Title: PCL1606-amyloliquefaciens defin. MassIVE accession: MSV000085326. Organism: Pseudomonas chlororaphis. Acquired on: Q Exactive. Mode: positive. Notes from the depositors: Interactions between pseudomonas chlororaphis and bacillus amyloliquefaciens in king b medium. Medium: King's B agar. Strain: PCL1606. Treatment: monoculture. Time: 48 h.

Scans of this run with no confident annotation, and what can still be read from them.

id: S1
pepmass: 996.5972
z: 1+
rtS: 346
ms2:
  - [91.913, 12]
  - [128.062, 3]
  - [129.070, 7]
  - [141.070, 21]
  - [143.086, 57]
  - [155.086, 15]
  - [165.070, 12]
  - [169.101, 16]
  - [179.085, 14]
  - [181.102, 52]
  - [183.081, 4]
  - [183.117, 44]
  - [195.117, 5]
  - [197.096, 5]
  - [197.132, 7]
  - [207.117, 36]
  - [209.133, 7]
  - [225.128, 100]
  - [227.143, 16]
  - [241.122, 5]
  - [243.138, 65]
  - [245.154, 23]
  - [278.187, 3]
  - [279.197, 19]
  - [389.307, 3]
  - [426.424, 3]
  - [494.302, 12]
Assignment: By mass alone: 169.101 C13H13+, 155.086 C12H11+, 143.086 C11H11+, 141.070 C11H9+, 129.070 C10H9+.

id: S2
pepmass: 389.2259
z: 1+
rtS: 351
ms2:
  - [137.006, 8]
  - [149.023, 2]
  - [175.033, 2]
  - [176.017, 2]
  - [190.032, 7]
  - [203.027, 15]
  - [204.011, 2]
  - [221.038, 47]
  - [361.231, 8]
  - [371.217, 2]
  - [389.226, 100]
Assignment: Best ion formula, uncertain: C22H33N2O2S+. Confidence 0.53.
Peak assignments: 137.006: C7H5OS+ | 175.033: C9H7N2S+ | 190.032: C10H8NOS+ | 203.027: C10H7N2OS+ | 221.038: C10H9N2O2S+ | 361.231: C21H33N2OS+ loss of CO | 389.226: precursor

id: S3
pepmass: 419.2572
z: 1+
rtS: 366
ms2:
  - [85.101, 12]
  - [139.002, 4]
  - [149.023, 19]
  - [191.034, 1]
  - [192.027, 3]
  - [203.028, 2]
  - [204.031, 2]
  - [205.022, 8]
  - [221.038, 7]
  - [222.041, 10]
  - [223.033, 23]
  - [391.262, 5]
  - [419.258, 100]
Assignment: Mass differences fit CO to 391.262. By mass alone: 85.101 C6H13+.

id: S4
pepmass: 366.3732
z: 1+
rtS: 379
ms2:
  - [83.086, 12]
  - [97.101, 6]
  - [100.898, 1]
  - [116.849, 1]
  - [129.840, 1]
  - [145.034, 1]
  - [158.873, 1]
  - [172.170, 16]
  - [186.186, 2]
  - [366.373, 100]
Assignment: Likely formula C24H47NO ([M+H]+, ion C24H48NO+). Confidence 0.94.
Peak assignments: 83.086: C6H11+ | 97.101: C7H13+ | 172.170: C10H22NO+ | 186.186: C11H24NO+ | 366.373: precursor
Structure candidates for C24H47NO [M+H]+, most likely first: C=CCCCCCCCCCCCCNC(=O)CCCCCCCCC (in silico): 0.05 | 3-ethyl-N-tetradec-3-enyloctanamide, CCCCCCCCCCC=CCCNC(=O)CC(CC)CCCCC: 0.05 | not listed: 0.90

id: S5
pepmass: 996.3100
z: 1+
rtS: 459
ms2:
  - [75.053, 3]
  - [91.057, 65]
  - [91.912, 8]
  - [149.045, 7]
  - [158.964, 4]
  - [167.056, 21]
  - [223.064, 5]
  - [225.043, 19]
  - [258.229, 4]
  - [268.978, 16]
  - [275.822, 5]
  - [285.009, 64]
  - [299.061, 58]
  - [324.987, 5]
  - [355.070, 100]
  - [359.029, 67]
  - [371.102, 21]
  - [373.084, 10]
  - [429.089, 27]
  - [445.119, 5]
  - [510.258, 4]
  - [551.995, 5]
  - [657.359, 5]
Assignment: Reads as siloxane background ion. Confidence 0.95.

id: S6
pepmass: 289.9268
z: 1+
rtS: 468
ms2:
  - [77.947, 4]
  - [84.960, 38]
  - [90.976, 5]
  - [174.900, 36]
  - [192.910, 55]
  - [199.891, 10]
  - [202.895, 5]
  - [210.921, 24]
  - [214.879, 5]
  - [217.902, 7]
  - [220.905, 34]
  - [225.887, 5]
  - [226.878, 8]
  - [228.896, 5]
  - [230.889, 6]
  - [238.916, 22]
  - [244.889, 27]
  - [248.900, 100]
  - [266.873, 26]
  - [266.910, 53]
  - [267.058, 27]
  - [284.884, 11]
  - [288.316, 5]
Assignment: Reads as inorganic or metal-containing ion. Confidence 0.80.
